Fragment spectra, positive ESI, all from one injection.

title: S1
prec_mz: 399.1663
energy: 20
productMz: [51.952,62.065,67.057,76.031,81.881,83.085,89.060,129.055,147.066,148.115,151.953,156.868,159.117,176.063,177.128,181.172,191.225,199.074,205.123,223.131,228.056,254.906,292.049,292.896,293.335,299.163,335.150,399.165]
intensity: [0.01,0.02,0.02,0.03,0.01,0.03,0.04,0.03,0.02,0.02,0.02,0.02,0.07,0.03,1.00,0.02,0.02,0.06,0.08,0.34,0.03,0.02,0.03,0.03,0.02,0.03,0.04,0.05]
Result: Ion C19H27O9+, likely [M+H]+ of C19H26O9; structure open. Confidence 0.90.

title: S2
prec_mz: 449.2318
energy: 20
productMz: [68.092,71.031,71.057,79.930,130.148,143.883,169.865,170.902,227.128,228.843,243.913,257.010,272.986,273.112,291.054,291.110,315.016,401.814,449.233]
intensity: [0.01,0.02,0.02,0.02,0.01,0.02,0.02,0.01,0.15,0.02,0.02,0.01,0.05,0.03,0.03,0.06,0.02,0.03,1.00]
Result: Ion formula probably C20H37N2O7S+. This scan alone may not settle the call.

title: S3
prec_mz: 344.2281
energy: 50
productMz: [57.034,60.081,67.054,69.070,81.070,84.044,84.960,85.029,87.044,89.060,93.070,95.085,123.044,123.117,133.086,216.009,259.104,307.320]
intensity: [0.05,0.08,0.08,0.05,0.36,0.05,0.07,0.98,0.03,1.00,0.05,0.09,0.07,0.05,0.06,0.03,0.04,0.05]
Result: Tentatively heptaethylene glycol, OCCOCCOCCOCCOCCOCCOCCO (C14H30O8, [M+NH4]+). Class: Organooxygen compounds. Confidence 0.62.
Possible structures for C14H30O8 [M+NH4]+ (probability): heptaethylene glycol, OCCOCCOCCOCCOCCOCCOCCO 0.62; none of these 0.38

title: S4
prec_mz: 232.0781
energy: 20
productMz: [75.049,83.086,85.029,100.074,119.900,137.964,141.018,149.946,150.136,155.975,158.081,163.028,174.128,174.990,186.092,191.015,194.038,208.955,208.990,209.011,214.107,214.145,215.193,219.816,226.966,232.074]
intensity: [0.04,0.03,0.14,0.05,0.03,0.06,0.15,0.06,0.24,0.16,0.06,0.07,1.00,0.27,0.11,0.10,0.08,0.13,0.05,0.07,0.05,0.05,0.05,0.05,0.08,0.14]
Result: No formula scored well. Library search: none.

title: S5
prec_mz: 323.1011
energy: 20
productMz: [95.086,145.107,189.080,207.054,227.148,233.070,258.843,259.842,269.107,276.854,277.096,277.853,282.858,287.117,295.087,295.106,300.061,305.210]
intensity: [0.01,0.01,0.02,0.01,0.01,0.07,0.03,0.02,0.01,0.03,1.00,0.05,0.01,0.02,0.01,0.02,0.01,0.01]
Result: Precursor loses CH2O2 to 277.096. Formula candidates: C12H20ClN2O6+ (49% of fragment height). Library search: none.

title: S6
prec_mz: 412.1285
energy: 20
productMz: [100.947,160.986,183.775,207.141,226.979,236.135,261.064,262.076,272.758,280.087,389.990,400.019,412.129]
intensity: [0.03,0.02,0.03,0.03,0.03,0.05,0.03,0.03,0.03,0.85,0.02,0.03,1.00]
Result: Precursor loses C5H8O4 to 280.087. Ion C16H22N5O6S+, likely [M+H]+ of C16H21N5O6S; structure open. Class: Purine nucleosides. This scan alone may not settle the call. Confidence 0.85.
Possible structures for C16H21N5O6S [M+H]+ (probability): CSc1nc(NCC=C(C)C(=O)O)c2ncn(C3OC(CO)C(O)C3O)c2n1 (in silico) 0.13; none of these 0.87

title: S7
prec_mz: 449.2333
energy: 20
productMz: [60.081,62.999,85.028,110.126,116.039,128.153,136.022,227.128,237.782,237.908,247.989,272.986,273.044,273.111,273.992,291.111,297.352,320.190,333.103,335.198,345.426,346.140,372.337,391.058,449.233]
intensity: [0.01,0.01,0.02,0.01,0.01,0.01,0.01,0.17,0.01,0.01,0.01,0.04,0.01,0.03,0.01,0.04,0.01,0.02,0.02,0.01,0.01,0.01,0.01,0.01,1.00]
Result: Precursor loses C5H7NO3 to 320.190. Ion formula probably C20H37N2O7S+. This scan alone may not settle the call. Confidence 0.71.

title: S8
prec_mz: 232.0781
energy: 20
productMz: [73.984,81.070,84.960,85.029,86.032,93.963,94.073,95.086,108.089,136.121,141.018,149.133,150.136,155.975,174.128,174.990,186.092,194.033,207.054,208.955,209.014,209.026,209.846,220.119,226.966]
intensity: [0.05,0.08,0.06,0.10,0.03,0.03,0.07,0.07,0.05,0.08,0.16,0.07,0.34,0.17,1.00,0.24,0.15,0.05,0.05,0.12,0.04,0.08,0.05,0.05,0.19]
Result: By mass alone: 81.070 C6H9+. No formula scored well. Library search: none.

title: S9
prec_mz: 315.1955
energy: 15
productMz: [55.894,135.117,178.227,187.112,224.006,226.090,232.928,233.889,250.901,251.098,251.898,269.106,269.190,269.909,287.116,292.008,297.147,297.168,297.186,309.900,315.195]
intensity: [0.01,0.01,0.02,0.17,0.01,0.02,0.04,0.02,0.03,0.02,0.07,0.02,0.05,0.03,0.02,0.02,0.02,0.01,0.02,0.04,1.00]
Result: Precursor loses CH2O2 to 269.190. Tentatively CC(C)c1ccc2c(c1)C(=O)CC1C(C)(C(=O)O)CCCC21C or a related isomer (C20H26O3, [M+H]+).

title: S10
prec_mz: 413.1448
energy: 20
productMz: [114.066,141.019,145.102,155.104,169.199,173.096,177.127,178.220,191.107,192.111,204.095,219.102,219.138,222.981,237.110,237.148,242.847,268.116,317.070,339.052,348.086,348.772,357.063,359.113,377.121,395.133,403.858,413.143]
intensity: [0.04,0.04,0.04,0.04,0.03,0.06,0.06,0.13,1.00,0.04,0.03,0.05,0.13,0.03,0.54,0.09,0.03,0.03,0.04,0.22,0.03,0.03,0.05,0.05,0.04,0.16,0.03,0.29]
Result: Ion formula probably C19H25O10+. Confidence 0.63.
Possible structures for C19H24O10 [M+H]+ (probability): CC(Cc1ccc(C(C)C(=O)OC2OC(C(=O)O)C(O)C(O)C2O)cc1)C(=O)O 0.10; none of these 0.90

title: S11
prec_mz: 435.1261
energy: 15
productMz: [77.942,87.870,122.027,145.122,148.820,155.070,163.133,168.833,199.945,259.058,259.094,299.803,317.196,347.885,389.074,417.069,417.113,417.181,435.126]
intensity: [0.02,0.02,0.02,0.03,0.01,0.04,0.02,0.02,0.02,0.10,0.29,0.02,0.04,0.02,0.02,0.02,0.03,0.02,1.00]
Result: Precursor loses C6H8O6 to 259.094. Ion formula probably C19H24NaO10+. This scan alone may not settle the call. Confidence 0.78.

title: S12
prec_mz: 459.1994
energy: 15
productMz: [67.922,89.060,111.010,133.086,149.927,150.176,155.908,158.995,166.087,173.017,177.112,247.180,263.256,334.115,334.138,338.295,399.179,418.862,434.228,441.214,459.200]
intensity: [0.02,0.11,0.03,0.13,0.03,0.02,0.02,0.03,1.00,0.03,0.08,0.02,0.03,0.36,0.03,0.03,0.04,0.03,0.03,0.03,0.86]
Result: Ion formula probably C20H31N2O10+. This scan alone may not settle the call. Confidence 0.70.

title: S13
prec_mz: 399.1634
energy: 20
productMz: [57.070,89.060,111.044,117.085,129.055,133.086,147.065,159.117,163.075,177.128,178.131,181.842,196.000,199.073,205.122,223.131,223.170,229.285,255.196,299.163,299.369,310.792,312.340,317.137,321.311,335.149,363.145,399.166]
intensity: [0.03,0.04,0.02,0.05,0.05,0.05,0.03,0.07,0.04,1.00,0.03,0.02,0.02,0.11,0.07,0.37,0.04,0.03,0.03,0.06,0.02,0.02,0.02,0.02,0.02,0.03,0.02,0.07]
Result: Precursor loses C6H8O6 to 223.131. Ion C17H28NaO9+, likely [M+Na]+ of C17H28O9; structure open. This scan alone may not settle the call. Confidence 0.86.

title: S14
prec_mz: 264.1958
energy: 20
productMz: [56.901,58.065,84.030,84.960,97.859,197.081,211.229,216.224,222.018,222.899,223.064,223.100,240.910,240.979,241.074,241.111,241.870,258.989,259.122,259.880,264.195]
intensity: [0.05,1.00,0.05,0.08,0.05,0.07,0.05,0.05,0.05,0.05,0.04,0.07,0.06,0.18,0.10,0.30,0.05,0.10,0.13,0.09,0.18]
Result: Ion C16H26NO2+, likely [M+H]+ of C16H25NO2; structure open. Confidence 0.75.

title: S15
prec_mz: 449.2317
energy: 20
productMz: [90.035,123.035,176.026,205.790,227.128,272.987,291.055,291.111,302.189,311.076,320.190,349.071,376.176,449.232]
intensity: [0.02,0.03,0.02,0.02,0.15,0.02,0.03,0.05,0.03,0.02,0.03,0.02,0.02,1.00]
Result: Ion C20H37N2O7S+, likely [M+H]+ of C20H36N2O7S; structure open. This scan alone may not settle the call. Confidence 0.77.

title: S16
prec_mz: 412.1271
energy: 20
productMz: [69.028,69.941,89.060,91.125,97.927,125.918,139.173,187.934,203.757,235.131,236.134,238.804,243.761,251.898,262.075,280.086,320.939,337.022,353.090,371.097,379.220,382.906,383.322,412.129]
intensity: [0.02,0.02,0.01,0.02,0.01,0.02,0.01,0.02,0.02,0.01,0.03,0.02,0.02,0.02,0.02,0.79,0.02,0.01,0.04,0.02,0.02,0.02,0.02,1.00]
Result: Formula candidates: C18H23ClN3O6+ (43% of fragment height). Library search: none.

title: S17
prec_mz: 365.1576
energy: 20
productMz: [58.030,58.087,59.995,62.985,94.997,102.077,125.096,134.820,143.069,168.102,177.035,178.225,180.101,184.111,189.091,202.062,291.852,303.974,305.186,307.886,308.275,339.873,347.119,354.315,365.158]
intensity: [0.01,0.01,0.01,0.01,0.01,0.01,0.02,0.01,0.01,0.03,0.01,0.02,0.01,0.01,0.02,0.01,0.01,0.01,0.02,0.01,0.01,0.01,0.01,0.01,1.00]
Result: The ion is C14H30KO8+. Another ion of the same compound would help confirm this.

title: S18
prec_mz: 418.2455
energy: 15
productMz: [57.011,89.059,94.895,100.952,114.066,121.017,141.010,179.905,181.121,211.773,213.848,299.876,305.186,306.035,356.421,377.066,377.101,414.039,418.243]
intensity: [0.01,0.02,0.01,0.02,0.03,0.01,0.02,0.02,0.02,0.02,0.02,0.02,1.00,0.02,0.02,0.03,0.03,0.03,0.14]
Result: Ion formula probably C21H32N5O4+. This scan alone may not settle the call. Confidence 0.85.

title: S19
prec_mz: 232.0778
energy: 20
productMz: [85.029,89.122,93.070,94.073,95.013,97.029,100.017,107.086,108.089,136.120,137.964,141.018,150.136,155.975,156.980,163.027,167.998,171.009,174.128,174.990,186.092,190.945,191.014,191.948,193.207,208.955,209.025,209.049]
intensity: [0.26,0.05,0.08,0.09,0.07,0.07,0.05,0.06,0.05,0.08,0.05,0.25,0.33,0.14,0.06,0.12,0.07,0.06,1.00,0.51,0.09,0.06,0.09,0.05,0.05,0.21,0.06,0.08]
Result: By mass alone: 107.086 C8H11+, 93.070 C7H9+. No formula scored well. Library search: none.

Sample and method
Organism listed for the study: Homo sapiens
Data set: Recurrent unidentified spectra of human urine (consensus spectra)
